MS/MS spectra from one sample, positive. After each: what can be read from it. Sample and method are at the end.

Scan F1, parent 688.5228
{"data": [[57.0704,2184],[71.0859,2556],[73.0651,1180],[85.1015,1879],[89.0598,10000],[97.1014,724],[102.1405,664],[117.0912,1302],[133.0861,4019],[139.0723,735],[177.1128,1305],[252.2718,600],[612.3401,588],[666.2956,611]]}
[M+NH4]+ of C34H70O12; a weak lead is CCCCCCCCCCCCOCCOCCOCCOCCOCCOCCOCCOCCOCCOCCOCCO or something close to it. Likely class: Organooxygen compounds. Retention 401 s.
Peak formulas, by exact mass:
m/z 177.1128 C8H17O4+
m/z 133.0861 C6H13O3+
m/z 117.0912 C6H13O2+
m/z 97.1014 C7H13+
m/z 89.0598 C4H9O2+
m/z 85.1015 C6H13+
m/z 73.0651 C4H9O+
m/z 71.0859 C5H11+
m/z 57.0704 C4H9+
Structure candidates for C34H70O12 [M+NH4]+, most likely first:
CCCCCCCCCCCCOCCOCCOCCOCCOCCOCCOCCOCCOCCOCCOCCO, p=0.57
none of these, p=0.43

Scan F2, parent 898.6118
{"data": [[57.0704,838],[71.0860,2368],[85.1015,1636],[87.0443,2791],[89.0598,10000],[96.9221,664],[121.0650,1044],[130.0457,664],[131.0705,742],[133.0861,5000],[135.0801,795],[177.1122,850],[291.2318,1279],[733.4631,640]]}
C45H88NO16+; most likely C45H84O16 as [M+NH4]+. No structure assigned. Retention 402 s.
Peak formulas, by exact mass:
m/z 291.2318 C19H31O2+
m/z 177.1122 C8H17O4+
m/z 135.0801 C9H11O+
m/z 133.0861 C6H13O3+
m/z 131.0705 C6H11O3+
m/z 121.0650 C8H9O+
m/z 89.0598 C4H9O2+
m/z 87.0443 C4H7O2+
m/z 85.1015 C6H13+
m/z 71.0860 C5H11+
m/z 57.0704 C4H9+
Structure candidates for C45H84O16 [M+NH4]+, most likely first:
CCCCCCCCCc1ccc(OCCOCCOCCOCCOCCOCCOCCOCCOCCOCCOCCOCCOCCOCCOCCO)cc1, p=0.44
CCCCCCC(C)(C)c1ccc(OCCOCCOCCOCCOCCOCCOCCOCCOCCOCCOCCOCCOCCOCCOCCO)cc1, p=0.07
CCC(C)CCC(CC)c1ccc(OCCOCCOCCOCCOCCOCCOCCOCCOCCOCCOCCOCCOCCOCCOCCO)cc1, p=0.05
CCCCCCCCCc1ccccc1OCCOCCOCCOCCOCCOCCOCCOCCOCCOCCOCCOCCOCCOCCOCCO, p=0.04
none of these, p=0.40

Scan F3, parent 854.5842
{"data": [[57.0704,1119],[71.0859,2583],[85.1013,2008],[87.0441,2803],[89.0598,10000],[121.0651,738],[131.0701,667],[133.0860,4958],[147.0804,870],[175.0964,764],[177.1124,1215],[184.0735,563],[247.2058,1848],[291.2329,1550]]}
[M+NH4]+ of C43H80O15; a weak lead is CCCCCCCCCc1ccc(OCCOCCOCCOCCOCCOCCOCCOCCOCCOCCOCCOCCOCCOCCO)cc1 or something close to it. Retention 405 s.
Peak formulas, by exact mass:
m/z 291.2329 C19H31O2+
m/z 247.2058 C17H27O+
m/z 177.1124 C8H17O4+
m/z 175.0964 C8H15O4+
m/z 147.0804 C10H11O+
m/z 133.0860 C6H13O3+
m/z 131.0701 C6H11O3+
m/z 121.0651 C8H9O+
m/z 89.0598 C4H9O2+
m/z 87.0441 C4H7O2+
m/z 85.1013 C6H13+
m/z 71.0859 C5H11+
m/z 57.0704 C4H9+
Structure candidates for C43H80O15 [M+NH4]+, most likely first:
CCCCCCCCCc1ccc(OCCOCCOCCOCCOCCOCCOCCOCCOCCOCCOCCOCCOCCOCCO)cc1, p=0.33
CCC(C)CCC(CC)c1ccc(OCCOCCOCCOCCOCCOCCOCCOCCOCCOCCOCCOCCOCCOCCO)cc1, p=0.06
CCCCCCC(C)(C)c1ccc(OCCOCCOCCOCCOCCOCCOCCOCCOCCOCCOCCOCCOCCOCCO)cc1, p=0.04
none of these, p=0.57

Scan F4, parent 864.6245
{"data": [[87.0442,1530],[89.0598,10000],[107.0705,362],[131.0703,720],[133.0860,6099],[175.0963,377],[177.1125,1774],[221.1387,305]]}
[M+NH4]+ of C42H86O16; a weak lead is CCCCCCCCCCCCOCCOCCOCCOCCOCCOCCOCCOCCOCCOCCOCCOCCOCCOCCOCCO or something close to it. Retention 408 s.
Peak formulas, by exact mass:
m/z 177.1125 C8H17O4+
m/z 133.0860 C6H13O3+
m/z 131.0703 C6H11O3+
m/z 89.0598 C4H9O2+
m/z 87.0442 C4H7O2+
Structure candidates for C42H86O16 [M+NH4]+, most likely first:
CCCCCCCCCCCCOCCOCCOCCOCCOCCOCCOCCOCCOCCOCCOCCOCCOCCOCCOCCO, p=0.52
none of these, p=0.48

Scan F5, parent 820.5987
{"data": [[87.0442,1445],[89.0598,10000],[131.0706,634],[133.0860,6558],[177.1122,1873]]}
[M+NH4]+ of C40H82O15; a weak lead is CCCCCCCCCCCCOCCOCCOCCOCCOCCOCCOCCOCCOCCOCCOCCOCCOCCOCCO or something close to it. Likely class: Organooxygen compounds. This scan alone may not settle the call. Retention 409 s.
Peak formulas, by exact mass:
m/z 177.1122 C8H17O4+
m/z 133.0860 C6H13O3+
m/z 131.0706 C6H11O3+
m/z 89.0598 C4H9O2+
m/z 87.0442 C4H7O2+
Structure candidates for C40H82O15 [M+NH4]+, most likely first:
CCCCCCCCCCCCOCCOCCOCCOCCOCCOCCOCCOCCOCCOCCOCCOCCOCCOCCO, p=0.51
none of these, p=0.49

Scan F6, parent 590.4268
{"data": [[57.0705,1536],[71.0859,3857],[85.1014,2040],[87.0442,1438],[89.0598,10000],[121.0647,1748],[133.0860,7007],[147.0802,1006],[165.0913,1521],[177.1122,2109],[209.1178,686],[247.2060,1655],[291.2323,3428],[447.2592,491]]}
[M+NH4]+ of C31H56O9; a weak lead is CCCCCCCCCc1ccc(OCCOCCOCCOCCOCCOCCOCCOCCO)cc1 or something close to it. Likely class: Phenol ethers. Retention 409 s.
Peak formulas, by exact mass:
m/z 447.2592 C22H39O9+
m/z 291.2323 C19H31O2+
m/z 247.2060 C17H27O+
m/z 209.1178 C12H17O3+
m/z 165.0913 C10H13O2+
m/z 147.0802 C10H11O+
m/z 121.0647 C8H9O+
m/z 87.0442 C4H7O2+
m/z 85.1014 C6H13+
m/z 71.0859 C5H11+
m/z 57.0705 C4H9+
Structure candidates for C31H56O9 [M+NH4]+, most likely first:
CCCCCCCCCc1ccc(OCCOCCOCCOCCOCCOCCOCCOCCO)cc1, p=0.30
CCCCCCC(C)(C)c1ccc(OCCOCCOCCOCCOCCOCCOCCOCCO)cc1, p=0.20
none of these, p=0.50

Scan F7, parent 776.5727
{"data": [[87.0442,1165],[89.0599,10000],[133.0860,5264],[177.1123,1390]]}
Tentative composition C38H82NO14+. Likely class: Organooxygen compounds. Retention 410 s.
Peak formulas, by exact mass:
m/z 177.1123 C8H17O4+
m/z 133.0860 C6H13O3+
m/z 89.0599 C4H9O2+
m/z 87.0442 C4H7O2+
Structure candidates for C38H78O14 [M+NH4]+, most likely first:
CCCCCCCCCCCCOCCOCCOCCOCCOCCOCCOCCOCCOCCOCCOCCOCCOCCO, p=0.42
none of these, p=0.58

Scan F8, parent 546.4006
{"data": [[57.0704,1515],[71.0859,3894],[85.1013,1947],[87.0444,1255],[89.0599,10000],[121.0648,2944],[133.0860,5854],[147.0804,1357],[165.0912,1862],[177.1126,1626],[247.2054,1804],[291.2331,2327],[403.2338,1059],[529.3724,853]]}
[M+NH4]+ of C29H52O8; a weak lead is CCCCCCCCCc1ccc(OCCOCCOCCOCCOCCOCCOCCO)cc1 or something close to it. Likely class: Benzene and substituted derivatives. Retention 410 s.
Peak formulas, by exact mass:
m/z 529.3724 C29H53O8+
m/z 403.2338 C20H35O8+
m/z 291.2331 C19H31O2+
m/z 247.2054 C17H27O+
m/z 165.0912 C10H13O2+
m/z 147.0804 C10H11O+
m/z 121.0648 C8H9O+
m/z 87.0444 C4H7O2+
m/z 85.1013 C6H13+
m/z 71.0859 C5H11+
m/z 57.0704 C4H9+
Structure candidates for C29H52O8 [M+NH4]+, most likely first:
CCCCCCCCCc1ccc(OCCOCCOCCOCCOCCOCCOCCO)cc1, p=0.22
CCCCCCC(C)(C)c1ccc(OCCOCCOCCOCCOCCOCCOCCO)cc1, p=0.18
none of these, p=0.60

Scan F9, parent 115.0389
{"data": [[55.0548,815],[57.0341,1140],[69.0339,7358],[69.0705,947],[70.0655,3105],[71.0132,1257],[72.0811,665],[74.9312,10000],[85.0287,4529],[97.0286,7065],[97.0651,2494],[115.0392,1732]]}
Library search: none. No formula scored well. Mass differences fit H2O to 97.0286, CH2O to 85.0287, CH2O2 to 69.0339. Low-mass fragments fit 97.0286 C5H5O2+, 85.0287 C4H5O2+, 71.0132 C3H3O2+, 69.0339 C4H5O+, 57.0341 C3H5O+, 55.0548 C4H7+. Retention 412 s.

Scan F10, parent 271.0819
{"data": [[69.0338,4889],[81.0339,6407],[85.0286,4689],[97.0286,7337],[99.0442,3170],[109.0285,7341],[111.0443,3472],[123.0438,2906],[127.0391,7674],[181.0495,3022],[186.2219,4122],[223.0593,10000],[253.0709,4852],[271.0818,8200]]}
Composition C12H15O7+; not identified further. Retention 413 s.
Peak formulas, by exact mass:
m/z 271.0818 C12H15O7+ (precursor)
m/z 253.0709 C12H13O6+
m/z 181.0495 C9H9O4+
m/z 127.0391 C6H7O3+
m/z 123.0438 C7H7O2+
m/z 111.0443 C6H7O2+
m/z 109.0285 C6H5O2+
m/z 99.0442 C5H7O2+
m/z 97.0286 C5H5O2+
m/z 85.0286 C4H5O2+
m/z 81.0339 C5H5O+
m/z 69.0338 C4H5O+

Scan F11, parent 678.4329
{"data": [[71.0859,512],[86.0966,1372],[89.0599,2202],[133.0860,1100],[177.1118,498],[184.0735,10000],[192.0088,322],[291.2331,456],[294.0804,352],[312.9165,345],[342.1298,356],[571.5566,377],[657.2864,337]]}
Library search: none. Tentative formulas, best first: C36H60N3O9+, score 0.46; C34H65NO10P+, score 0.21. Low-mass fragments fit 133.0860 C6H13O3+, 89.0599 C4H9O2+, 86.0966 C5H12N+, 71.0859 C5H11+. Commonly read as 89.0599 (polyethylene glycol unit), though other structures fit. Retention 415 s.

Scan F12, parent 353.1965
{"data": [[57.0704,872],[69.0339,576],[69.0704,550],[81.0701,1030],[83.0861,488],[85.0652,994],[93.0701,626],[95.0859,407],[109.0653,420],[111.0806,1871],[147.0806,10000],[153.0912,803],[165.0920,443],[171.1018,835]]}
C19H29O6+; most likely C19H28O6 as [M+H]+. No structure assigned. Retention 416 s.
Peak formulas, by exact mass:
m/z 171.1018 C9H15O3+
m/z 165.0920 C10H13O2+
m/z 153.0912 C9H13O2+
m/z 147.0806 C10H11O+
m/z 111.0806 C7H11O+
m/z 109.0653 C7H9O+
m/z 95.0859 C7H11+
m/z 93.0701 C7H9+
m/z 85.0652 C5H9O+
m/z 83.0861 C6H11+
m/z 81.0701 C6H9+
m/z 69.0704 C5H9+
m/z 69.0339 C4H5O+
m/z 57.0704 C4H9+

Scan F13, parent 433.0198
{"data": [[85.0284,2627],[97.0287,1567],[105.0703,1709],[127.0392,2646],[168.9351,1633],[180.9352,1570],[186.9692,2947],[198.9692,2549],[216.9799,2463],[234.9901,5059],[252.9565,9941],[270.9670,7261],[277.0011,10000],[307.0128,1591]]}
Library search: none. No formula scored well. Mass differences fit C6H10O5 to 270.9670, C6H12O6 to 252.9565. Low-mass fragments fit 127.0392 C6H7O3+, 105.0703 C8H9+, 97.0287 C5H5O2+, 85.0284 C4H5O2+. Retention 420 s.

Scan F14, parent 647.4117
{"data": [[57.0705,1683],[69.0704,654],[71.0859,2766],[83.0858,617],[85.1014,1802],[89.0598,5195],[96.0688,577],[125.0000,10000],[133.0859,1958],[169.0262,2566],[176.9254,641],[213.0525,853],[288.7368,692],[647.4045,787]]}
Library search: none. Tentative formulas, best first: C35H60NaO9+, score 0.10. Low-mass fragments fit 133.0859 C6H13O3+, 89.0598 C4H9O2+, 85.1014 C6H13+, 83.0858 C6H11+, 71.0859 C5H11+, 69.0704 C5H9+, 57.0705 C4H9+. Commonly read as 133.0859 (polyethylene glycol unit), 89.0598 (polyethylene glycol unit), though other structures fit. Retention 425 s.

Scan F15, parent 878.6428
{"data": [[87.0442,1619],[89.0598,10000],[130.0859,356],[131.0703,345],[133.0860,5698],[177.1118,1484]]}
Tentative composition C43H92NO16+. Retention 428 s.
Peak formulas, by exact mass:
m/z 177.1118 C8H17O4+
m/z 133.0860 C6H13O3+
m/z 89.0598 C4H9O2+
m/z 87.0442 C4H7O2+
Structure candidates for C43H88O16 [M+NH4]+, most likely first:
CCCCCCCCCCCCCOCCOCCOCCOCCOCCOCCOCCOCCOCCOCCOCCOCCOCCOCCOCCO, p=0.34
none of these, p=0.66

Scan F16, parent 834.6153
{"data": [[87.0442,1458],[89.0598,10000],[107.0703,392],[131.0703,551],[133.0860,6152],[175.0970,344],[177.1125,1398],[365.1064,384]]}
[M+NH4]+ of C41H84O15; a weak lead is CCCCCCCCCCCCCOCCOCCOCCOCCOCCOCCOCCOCCOCCOCCOCCOCCOCCOCCO or something close to it. Likely class: Organooxygen compounds. Retention 429 s.
Peak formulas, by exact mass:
m/z 177.1125 C8H17O4+
m/z 133.0860 C6H13O3+
m/z 131.0703 C6H11O3+
m/z 89.0598 C4H9O2+
m/z 87.0442 C4H7O2+
Structure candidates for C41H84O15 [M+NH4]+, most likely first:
CCCCCCCCCCCCCOCCOCCOCCOCCOCCOCCOCCOCCOCCOCCOCCOCCOCCOCCO, p=0.37
CC(C)CCCCCCCCCCOCCOCCOCCOCCOCCOCCOCCOCCOCCOCCOCCOCCOCCOCCO, p=0.05
none of these, p=0.58

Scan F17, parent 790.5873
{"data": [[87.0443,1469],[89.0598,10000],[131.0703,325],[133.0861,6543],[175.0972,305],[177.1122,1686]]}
C39H84NO14+; most likely C39H80O14 as [M+NH4]+. No structure assigned. Likely class: Organooxygen compounds. Retention 429 s.
Peak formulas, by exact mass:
m/z 177.1122 C8H17O4+
m/z 133.0861 C6H13O3+
m/z 89.0598 C4H9O2+
m/z 87.0443 C4H7O2+
Structure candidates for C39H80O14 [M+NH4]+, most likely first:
CCCCCCCCCCCCCOCCOCCOCCOCCOCCOCCOCCOCCOCCOCCOCCOCCOCCO, p=0.30
CCCCCCCCCCCC(C)OCCOCCOCCOCCOCCOCCOCCOCCOCCOCCOCCOCCOCCO (in silico), p=0.04
CC(C)CCCCCCCCCCOCCOCCOCCOCCOCCOCCOCCOCCOCCOCCOCCOCCOCCO, p=0.04
none of these, p=0.62

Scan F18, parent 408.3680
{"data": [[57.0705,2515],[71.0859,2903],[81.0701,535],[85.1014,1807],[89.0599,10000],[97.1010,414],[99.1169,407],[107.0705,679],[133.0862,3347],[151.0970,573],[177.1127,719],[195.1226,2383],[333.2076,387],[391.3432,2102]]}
[M+NH4]+ of C22H46O5; a weak lead is 2-[2-[2-(2-tetradecoxyethoxy)ethoxy]ethoxy]ethanol, CCCCCCCCCCCCCCOCCOCCOCCOCCO or something close to it. Likely class: Organooxygen compounds. Retention 439 s.
Peak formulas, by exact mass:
m/z 391.3432 C22H47O5+
m/z 195.1226 C8H19O5+
m/z 151.0970 C6H15O4+
m/z 107.0705 C4H11O3+
m/z 99.1169 C7H15+
m/z 97.1010 C7H13+
m/z 85.1014 C6H13+
m/z 81.0701 C6H9+
m/z 71.0859 C5H11+
m/z 57.0705 C4H9+
Structure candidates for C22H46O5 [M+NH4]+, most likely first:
2-[2-[2-(2-tetradecoxyethoxy)ethoxy]ethoxy]ethanol, CCCCCCCCCCCCCCOCCOCCOCCOCCO, p=0.69
none of these, p=0.31

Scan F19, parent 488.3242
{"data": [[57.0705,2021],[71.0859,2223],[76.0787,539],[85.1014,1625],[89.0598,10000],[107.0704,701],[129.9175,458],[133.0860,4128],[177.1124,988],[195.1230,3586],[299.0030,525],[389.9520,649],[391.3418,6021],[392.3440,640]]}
[M+NH4]+ of C22H46O8S; probably CCCCCCCCCCCCCCOCCOCCOCCOCCOS(=O)(=O)O or a near isomer. Retention 439 s.
Peak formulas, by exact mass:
m/z 391.3418 C22H47O5+
m/z 195.1230 C8H19O5+
m/z 177.1124 C8H17O4+
m/z 133.0860 C6H13O3+
m/z 107.0704 C4H11O3+
m/z 89.0598 C4H9O2+
m/z 85.1014 C6H13+
m/z 71.0859 C5H11+
m/z 57.0705 C4H9+
Structure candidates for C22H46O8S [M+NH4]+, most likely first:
CCCCCCCCCCCCCCOCCOCCOCCOCCOS(=O)(=O)O, p=0.72
none of these, p=0.28

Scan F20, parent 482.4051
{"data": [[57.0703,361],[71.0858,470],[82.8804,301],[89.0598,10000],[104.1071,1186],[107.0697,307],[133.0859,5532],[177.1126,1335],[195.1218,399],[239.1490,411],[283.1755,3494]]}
C25H56NO7+; most likely C25H52O7 as [M+NH4]+. No structure assigned. Likely class: Organooxygen compounds. Retention 440 s.
Peak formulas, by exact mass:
m/z 283.1755 C12H27O7+
m/z 239.1490 C10H23O6+
m/z 71.0858 C5H11+
Structure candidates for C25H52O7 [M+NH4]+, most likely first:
CCCCCCCCCCCCCOCCOCCOCCOCCOCCOCCO, p=0.27
CCCCCCCCCCCC(C)OCCOCCOCCOCCOCCOCCO (in silico), p=0.08
none of these, p=0.65

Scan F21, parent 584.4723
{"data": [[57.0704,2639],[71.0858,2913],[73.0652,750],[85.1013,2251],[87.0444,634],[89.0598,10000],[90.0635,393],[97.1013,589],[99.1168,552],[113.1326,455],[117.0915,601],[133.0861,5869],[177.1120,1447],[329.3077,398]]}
[M+NH4]+ of C30H62O9; a weak lead is CCCCCCCCCCCCCCOCCOCCOCCOCCOCCOCCOCCOCCO or something close to it. Likely class: Organooxygen compounds. Retention 447 s.
Peak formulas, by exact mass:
m/z 177.1120 C8H17O4+
m/z 133.0861 C6H13O3+
m/z 117.0915 C6H13O2+
m/z 113.1326 C8H17+
m/z 99.1168 C7H15+
m/z 97.1013 C7H13+
m/z 89.0598 C4H9O2+
m/z 87.0444 C4H7O2+
m/z 85.1013 C6H13+
m/z 73.0652 C4H9O+
m/z 71.0858 C5H11+
m/z 57.0704 C4H9+
Structure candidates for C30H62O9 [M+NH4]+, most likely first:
CCCCCCCCCCCCCCOCCOCCOCCOCCOCCOCCOCCOCCO, p=0.60
none of these, p=0.40

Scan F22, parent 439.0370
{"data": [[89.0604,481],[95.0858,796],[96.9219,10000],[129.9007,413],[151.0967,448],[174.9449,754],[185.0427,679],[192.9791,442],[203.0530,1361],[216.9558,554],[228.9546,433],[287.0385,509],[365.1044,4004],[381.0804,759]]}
Likely inorganic or metal-containing ion. Retention 448 s.

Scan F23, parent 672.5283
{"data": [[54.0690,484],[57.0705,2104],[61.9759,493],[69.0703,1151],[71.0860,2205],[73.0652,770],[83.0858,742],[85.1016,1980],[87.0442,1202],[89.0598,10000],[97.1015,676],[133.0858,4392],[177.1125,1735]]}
[M+NH4]+ of C34H70O11; a weak lead is CCCCCCCCCCCCCCOCCOCCOCCOCCOCCOCCOCCOCCOCCOCCO or something close to it. Likely class: Organooxygen compounds. Retention 449 s.
Peak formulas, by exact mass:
m/z 177.1125 C8H17O4+
m/z 133.0858 C6H13O3+
m/z 97.1015 C7H13+
m/z 89.0598 C4H9O2+
m/z 87.0442 C4H7O2+
m/z 85.1016 C6H13+
m/z 83.0858 C6H11+
m/z 73.0652 C4H9O+
m/z 71.0860 C5H11+
m/z 69.0703 C5H9+
m/z 57.0705 C4H9+
Structure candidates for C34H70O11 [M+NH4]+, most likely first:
CCCCCCCCCCCCCCOCCOCCOCCOCCOCCOCCOCCOCCOCCOCCO, p=0.60
none of these, p=0.40

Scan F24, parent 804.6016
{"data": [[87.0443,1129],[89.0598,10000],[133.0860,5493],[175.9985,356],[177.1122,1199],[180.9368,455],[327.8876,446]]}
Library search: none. No formula scored well. Low-mass fragments fit 133.0860 C6H13O3+, 89.0598 C4H9O2+, 87.0443 C4H7O2+. Commonly read as 133.0860 (polyethylene glycol unit), 89.0598 (polyethylene glycol unit), though other structures fit. Retention 451 s.

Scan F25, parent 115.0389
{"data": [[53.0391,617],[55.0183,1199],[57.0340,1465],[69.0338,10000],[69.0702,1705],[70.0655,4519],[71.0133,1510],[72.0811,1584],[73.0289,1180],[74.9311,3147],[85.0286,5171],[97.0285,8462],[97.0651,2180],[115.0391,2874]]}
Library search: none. No formula scored well. Mass differences fit H2O to 97.0285, CH2O to 85.0286, CH2O2 to 69.0338, C2H4O2 to 55.0183. Low-mass fragments fit 97.0285 C5H5O2+, 85.0286 C4H5O2+, 73.0289 C3H5O2+, 71.0133 C3H3O2+, 69.0338 C4H5O+, 57.0340 C3H5O+, 55.0183 C3H3O+, 53.0391 C4H5+. Retention 473 s.

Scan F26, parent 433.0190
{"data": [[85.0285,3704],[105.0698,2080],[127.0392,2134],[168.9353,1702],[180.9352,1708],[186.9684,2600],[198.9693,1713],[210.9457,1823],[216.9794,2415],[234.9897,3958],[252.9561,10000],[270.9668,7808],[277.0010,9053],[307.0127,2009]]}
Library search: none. No formula scored well. Mass differences fit C6H10O5 to 270.9668, C6H12O6 to 252.9561. Low-mass fragments fit 127.0392 C6H7O3+, 105.0698 C8H9+, 85.0285 C4H5O2+. Retention 483 s.

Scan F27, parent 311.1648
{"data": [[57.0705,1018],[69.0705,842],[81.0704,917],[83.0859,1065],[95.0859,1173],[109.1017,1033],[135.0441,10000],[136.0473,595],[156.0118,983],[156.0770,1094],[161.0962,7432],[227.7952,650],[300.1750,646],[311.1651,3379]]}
[M+H]+ of C20H22O3; probably Avobenzone, COc1ccc(C(=O)CC(=O)c2ccc(C(C)(C)C)cc2)cc1 or a near isomer. Retention 490 s.
Peak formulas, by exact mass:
m/z 311.1651 C20H23O3+ (precursor)
m/z 161.0962 C11H13O+
m/z 135.0441 C8H7O2+
m/z 109.1017 C8H13+
m/z 95.0859 C7H11+
m/z 83.0859 C6H11+
m/z 81.0704 C6H9+
m/z 69.0705 C5H9+
m/z 57.0705 C4H9+
Structure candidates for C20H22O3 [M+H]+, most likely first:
Avobenzone, COc1ccc(C(=O)CC(=O)c2ccc(C(C)(C)C)cc2)cc1, p=0.45
none of these, p=0.55

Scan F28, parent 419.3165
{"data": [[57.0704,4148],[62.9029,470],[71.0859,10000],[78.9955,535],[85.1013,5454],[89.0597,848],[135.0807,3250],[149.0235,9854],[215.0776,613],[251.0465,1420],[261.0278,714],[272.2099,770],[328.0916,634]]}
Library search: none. Tentative formulas, best first: C26H43O4+, score 0.74. Under C26H43O4+: assigned ions: 149.0235 C8H5O3+, 135.0807 C9H11O+, 85.1013 C6H13+, 71.0859 C5H11+, 57.0704 C4H9+. Retention 499 s.

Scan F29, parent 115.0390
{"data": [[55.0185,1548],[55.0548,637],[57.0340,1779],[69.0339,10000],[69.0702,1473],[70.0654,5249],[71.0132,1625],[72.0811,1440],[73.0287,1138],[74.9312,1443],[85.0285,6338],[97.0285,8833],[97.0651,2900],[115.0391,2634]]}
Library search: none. No formula scored well. Mass differences fit H2O to 97.0285, CH2O to 85.0285, CH2O2 to 69.0339, C2H4O2 to 55.0185. Low-mass fragments fit 97.0285 C5H5O2+, 85.0285 C4H5O2+, 73.0287 C3H5O2+, 71.0132 C3H3O2+, 69.0339 C4H5O+, 57.0340 C3H5O+, 55.0548 C4H7+, 55.0185 C3H3O+. Retention 504 s.

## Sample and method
Instrument: Q Exactive
This injection: run type: medium control
Project: Cheese culture extracts 20190516
Tags: cheese, bacteria, siderophore
Repository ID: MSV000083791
